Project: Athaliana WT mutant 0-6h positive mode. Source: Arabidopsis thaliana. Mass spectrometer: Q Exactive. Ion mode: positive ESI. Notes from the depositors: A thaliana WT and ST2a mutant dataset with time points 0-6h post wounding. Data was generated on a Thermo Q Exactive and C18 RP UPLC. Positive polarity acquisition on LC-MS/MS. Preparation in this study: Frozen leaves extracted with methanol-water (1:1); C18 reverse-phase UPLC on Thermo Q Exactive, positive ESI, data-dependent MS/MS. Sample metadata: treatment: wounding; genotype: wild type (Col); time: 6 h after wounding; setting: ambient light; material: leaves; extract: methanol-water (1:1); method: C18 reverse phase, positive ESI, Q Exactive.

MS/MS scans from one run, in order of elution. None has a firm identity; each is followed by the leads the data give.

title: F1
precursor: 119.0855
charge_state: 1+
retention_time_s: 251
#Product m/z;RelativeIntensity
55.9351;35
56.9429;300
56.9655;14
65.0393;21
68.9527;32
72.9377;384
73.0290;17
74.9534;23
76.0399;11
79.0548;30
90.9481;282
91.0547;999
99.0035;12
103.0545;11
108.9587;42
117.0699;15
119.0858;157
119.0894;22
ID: Neutral losses: C2H4 to 91.0547. Fragments with one fitting formula: 91.0547 C7H7+. Commonly read as 91.0547 (benzyl or tropylium), though other structures fit. No confident formula. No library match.

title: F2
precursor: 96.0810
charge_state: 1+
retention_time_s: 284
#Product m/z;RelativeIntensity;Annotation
53.0392;139;C4H5+ loss of C2H5N
54.0345;151;C3H4N+ loss of C3H6
68.0501;751;C4H6N+ loss of C2H4
68.0582;134;
70.9103;106;
79.0548;537;C6H7+ loss of NH3
80.0499;192;C5H6N+ loss of CH4
81.0579;758;
90.9524;125;
93.0161;113;
96.0812;999;C6H10N+ (precursor)
ID: C6H10N+; most likely C6H9N as [M+H]+. No structure assigned. Estimated probability 0.81.
Chance of each structure for C6H9N [M+H]+: 2,5-Dimethyl-1H-pyrrole, Cc1ccc(C)[nH]1 (0.16); none of these (0.84)

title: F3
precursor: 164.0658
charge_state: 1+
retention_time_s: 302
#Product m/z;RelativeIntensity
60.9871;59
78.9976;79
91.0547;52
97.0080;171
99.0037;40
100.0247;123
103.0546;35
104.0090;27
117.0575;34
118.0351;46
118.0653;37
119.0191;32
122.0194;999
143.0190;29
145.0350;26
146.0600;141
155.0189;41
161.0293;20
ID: Neutral losses: C3H6 to 122.0194. Fragments with one fitting formula: 91.0547 C7H7+. No confident formula. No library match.

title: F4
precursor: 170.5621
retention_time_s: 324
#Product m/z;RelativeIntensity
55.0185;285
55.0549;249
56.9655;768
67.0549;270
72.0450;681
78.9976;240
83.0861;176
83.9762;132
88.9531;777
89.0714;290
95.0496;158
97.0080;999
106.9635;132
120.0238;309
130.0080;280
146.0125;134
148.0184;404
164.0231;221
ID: No confident formula. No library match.

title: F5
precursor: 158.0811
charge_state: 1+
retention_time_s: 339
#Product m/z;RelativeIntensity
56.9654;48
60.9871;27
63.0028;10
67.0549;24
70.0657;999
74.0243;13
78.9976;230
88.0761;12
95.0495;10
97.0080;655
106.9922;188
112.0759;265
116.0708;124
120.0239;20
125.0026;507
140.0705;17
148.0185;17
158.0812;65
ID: Likely N-acetylproline, CC(=O)N1CCCC1C(=O)O (C7H11NO3, [M+H]+). Much of the strong signal is not assigned to this ion.

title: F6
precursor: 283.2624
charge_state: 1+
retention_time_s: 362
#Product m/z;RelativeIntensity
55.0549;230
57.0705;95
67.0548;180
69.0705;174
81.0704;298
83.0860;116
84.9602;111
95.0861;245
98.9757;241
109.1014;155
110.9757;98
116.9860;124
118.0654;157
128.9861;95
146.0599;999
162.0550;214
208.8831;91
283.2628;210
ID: The ion is C18H35O2+. Much of the strong signal is not assigned to this ion.

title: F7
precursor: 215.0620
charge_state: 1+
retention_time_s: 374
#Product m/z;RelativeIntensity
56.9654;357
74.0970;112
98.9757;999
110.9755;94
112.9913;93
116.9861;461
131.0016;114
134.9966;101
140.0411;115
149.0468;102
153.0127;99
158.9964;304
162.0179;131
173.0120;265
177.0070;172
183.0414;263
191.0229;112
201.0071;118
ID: No confident formula. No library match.

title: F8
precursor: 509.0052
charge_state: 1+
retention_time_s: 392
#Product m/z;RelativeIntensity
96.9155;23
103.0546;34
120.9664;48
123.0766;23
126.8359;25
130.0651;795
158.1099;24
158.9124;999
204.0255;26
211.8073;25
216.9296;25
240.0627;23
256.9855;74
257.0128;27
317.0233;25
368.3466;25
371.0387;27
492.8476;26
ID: The ion is C16H19KN2NaO9S2+. Another ion of the same compound would help confirm this. Much of the strong signal is not assigned to this ion.

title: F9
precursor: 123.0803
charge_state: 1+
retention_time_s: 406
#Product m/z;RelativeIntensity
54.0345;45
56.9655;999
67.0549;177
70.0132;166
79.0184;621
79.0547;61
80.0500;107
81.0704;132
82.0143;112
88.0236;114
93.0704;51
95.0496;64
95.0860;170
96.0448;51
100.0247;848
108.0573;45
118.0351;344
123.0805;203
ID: C8H11O+; most likely C8H10O as [M+H]+. No structure assigned. Much of the strong signal is not assigned to this ion.

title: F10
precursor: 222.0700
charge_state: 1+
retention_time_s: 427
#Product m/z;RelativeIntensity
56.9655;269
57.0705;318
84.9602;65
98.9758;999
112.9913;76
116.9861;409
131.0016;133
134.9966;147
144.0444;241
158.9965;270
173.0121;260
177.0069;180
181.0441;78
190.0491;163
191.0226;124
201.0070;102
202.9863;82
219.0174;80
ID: Probably not a sample metabolite as such: calcium adduct ion, CaC6H18N2O2S+. Estimated probability 0.56.

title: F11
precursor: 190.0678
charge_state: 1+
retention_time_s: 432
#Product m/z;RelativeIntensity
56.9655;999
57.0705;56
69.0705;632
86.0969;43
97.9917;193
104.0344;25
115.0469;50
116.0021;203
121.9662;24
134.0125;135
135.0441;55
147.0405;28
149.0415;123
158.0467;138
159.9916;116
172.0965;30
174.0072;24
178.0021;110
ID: No confident formula. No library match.

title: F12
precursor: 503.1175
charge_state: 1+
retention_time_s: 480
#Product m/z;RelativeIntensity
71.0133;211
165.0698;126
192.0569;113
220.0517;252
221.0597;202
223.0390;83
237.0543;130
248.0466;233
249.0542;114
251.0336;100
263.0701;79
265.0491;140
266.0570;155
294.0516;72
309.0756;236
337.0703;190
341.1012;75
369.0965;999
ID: C24H23O12+; most likely C24H22O12 as [M+H]+. No structure assigned.

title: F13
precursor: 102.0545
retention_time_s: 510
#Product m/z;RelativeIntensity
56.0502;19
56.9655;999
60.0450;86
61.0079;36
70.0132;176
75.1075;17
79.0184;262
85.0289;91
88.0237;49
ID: Best ion formula, uncertain: C4H8NO2+. Much of the strong signal is not assigned to this ion.

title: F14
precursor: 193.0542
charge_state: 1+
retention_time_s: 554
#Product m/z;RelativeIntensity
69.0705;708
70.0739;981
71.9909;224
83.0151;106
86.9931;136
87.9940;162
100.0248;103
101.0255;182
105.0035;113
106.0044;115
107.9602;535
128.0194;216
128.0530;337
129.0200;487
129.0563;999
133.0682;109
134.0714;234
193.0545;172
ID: The ion is C7H14NOS2+. What was isolated is the M+1 isotope of that ion.

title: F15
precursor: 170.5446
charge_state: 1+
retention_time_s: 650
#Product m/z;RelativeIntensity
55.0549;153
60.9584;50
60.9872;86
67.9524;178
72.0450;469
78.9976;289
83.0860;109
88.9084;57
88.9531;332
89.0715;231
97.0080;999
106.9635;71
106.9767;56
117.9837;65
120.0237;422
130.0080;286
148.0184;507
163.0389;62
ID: No confident formula. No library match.

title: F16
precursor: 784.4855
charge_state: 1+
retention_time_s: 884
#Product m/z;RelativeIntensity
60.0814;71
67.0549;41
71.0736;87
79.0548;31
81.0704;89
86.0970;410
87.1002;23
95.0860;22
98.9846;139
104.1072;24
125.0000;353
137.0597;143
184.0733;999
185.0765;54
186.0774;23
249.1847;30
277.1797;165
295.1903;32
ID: Fragments with one fitting formula: 86.0970 C5H12N+, 81.0704 C6H9+, 60.0814 C3H10N+. No confident formula. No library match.

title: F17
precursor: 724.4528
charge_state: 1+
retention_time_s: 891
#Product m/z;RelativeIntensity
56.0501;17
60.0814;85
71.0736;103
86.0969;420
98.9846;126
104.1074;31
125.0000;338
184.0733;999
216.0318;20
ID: Ranked ion formulas (unconfirmed): C39H67NO9P+ (96% of fragment height). The first would be C39H66NO9P as [M+H]+. Under C39H67NO9P+: main product ions: 184.0733 C5H15NO4P+, 125.0000 C2H6O4P+, 98.9846 H4O4P+, 86.0969 C5H12N+, 60.0814 C3H10N+. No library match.

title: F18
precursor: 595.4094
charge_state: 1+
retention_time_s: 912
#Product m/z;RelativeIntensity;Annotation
55.0549;216;C4H7+
67.0549;999;C5H7+
69.0705;195;C5H9+
79.0548;730;C6H7+
81.0704;822;C6H9+
91.0547;774;C7H7+
93.0703;567;C7H9+
95.0496;221;C6H7O+
95.0860;477;C7H11+
105.0702;513;C8H9+
107.0859;269;C8H11+
119.0857;353;C9H11+
121.1013;236;C9H13+
131.0855;253;C10H11+
133.1012;254;C10H13+
145.1011;219;C11H13+
147.1167;212;C11H15+
259.2053;209;
ID: Best ion formula, uncertain: C36H55N2O5+. Estimated probability 0.70.

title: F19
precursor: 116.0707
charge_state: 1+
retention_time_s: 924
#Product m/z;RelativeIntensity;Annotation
50.9377;33;
59.0373;36;
60.0450;31;
62.0365;35;
62.0720;31;
70.0657;999;C4H8N+ loss of CH2O2
71.0134;160;C3H3O2+ loss of C2H7N
71.0203;33;
71.0497;36;
74.0604;50;C3H8NO+ loss of C2H2O
75.0266;72;
86.0830;31;
88.0398;101;C3H6NO2+ loss of C2H4
88.0762;37;
93.0371;107;
97.0695;37;
113.1520;37;
116.0708;128;C5H10NO2+ (precursor)
ID: C5H10NO2+; most likely C5H9NO2 as [M+H]+. No structure assigned. Likely class: Carboxylic acids and derivatives. Estimated probability 0.84.
Chance of each structure for C5H9NO2 [M+H]+: Proline, O=C(O)C1CCCN1 (0.39); none of these (0.61)

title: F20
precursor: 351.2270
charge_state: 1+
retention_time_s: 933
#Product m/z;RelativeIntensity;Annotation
57.0705;254;C4H9+
59.0318;102;
67.0548;203;C5H7+
75.0267;140;
77.0423;180;
79.0549;128;C6H7+
81.0704;156;C6H9+
83.0496;108;C5H7O+
91.0578;166;
93.0371;200;
109.0286;87;C6H5O2+
111.0443;236;C6H7O2+
153.0546;172;C8H9O3+
181.1223;84;C11H17O2+
191.1065;195;C12H15O2+
209.1171;831;C12H17O3+
217.9680;172;
237.1120;999;C13H17O4+
ID: C19H31N2O4+; most likely C19H30N2O4 as [M+H]+. No structure assigned. Estimated probability 0.82.

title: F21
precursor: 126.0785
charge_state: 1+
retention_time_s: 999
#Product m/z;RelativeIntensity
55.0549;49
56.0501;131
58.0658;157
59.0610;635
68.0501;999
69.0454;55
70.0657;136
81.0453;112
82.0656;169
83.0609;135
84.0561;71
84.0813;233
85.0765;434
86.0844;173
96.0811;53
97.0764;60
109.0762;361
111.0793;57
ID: Fragments with one fitting formula: 109.0762 C6H9N2+, 97.0764 C5H9N2+, 96.0811 C6H10N+, 85.0765 C4H9N2+, 84.0813 C5H10N+, 84.0561 C3H6N3+, 83.0609 C4H7N2+, 82.0656 C5H8N+, 81.0453 C4H5N2+, 70.0657 C4H8N+, 69.0454 C3H5N2+, 68.0501 C4H6N+, 59.0610 C2H7N2+, 58.0658 C3H8N+, 56.0501 C3H6N+. Commonly read as 84.0813 (lysine or pipecolate immonium), though other structures fit. No confident formula. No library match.

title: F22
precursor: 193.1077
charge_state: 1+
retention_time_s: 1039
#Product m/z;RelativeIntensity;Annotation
56.0501;383;C3H6N+
68.0501;415;C4H6N+
70.0657;380;C4H8N+
81.0453;692;C4H5N2+
82.0657;208;C5H8N+
83.0609;455;C4H7N2+
95.0607;448;C5H7N2+ loss of C4H6N2O
97.0764;597;C5H9N2+ loss of C4H4N2O
109.0764;273;C6H9N2+ loss of C3H4N2O
110.0715;517;C5H8N3+ loss of C4H5NO
111.0919;222;C6H11N2+ loss of C3H2N2O
122.0714;999;C6H8N3+ loss of C3H5NO
134.0713;500;C7H8N3+ loss of C2H5NO
151.0978;586;C7H11N4+ loss of C2H2O
152.0817;244;C7H10N3O+ loss of C2H3N
155.0815;408;
163.0977;242;C8H11N4+ loss of CH2O
193.1085;991;C9H13N4O+ (precursor)
ID: Best ion formula, uncertain: C9H13N4O+. Another ion of the same compound would help confirm this. Estimated probability 0.90.

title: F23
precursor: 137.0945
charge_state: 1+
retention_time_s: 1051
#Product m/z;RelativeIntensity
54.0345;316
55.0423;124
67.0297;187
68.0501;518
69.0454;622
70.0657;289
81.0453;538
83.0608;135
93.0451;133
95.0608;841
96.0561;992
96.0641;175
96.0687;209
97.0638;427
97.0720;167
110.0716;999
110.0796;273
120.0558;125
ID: Fragments with one fitting formula: 110.0716 C5H8N3+, 96.0561 C4H6N3+, 95.0608 C5H7N2+, 93.0451 C5H5N2+, 83.0608 C4H7N2+, 81.0453 C4H5N2+, 70.0657 C4H8N+, 69.0454 C3H5N2+, 68.0501 C4H6N+, 67.0297 C3H3N2+. Commonly read as 110.0716 (histidine immonium), 70.0657 (proline immonium), though other structures fit. No confident formula. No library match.

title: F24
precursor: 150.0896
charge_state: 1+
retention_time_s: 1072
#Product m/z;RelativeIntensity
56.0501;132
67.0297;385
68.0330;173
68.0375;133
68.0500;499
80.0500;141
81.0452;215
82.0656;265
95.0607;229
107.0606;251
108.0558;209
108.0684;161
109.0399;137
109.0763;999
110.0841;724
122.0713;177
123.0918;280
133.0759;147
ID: Fragments with one fitting formula: 122.0713 C6H8N3+, 109.0763 C6H9N2+, 108.0558 C5H6N3+, 107.0606 C6H7N2+, 95.0607 C5H7N2+, 82.0656 C5H8N+, 81.0452 C4H5N2+, 80.0500 C5H6N+, 68.0500 C4H6N+, 56.0501 C3H6N+. No confident formula. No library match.

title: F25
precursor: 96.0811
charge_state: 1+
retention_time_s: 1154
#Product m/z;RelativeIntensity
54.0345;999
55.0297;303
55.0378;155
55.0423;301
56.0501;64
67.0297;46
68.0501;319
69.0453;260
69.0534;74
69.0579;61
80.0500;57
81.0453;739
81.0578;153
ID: Neutral losses: C2H4 to 68.0501, C3H6 to 54.0345. Fragments with one fitting formula: 80.0500 C5H6N+, 68.0501 C4H6N+, 56.0501 C3H6N+, 54.0345 C3H4N+. No confident formula. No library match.
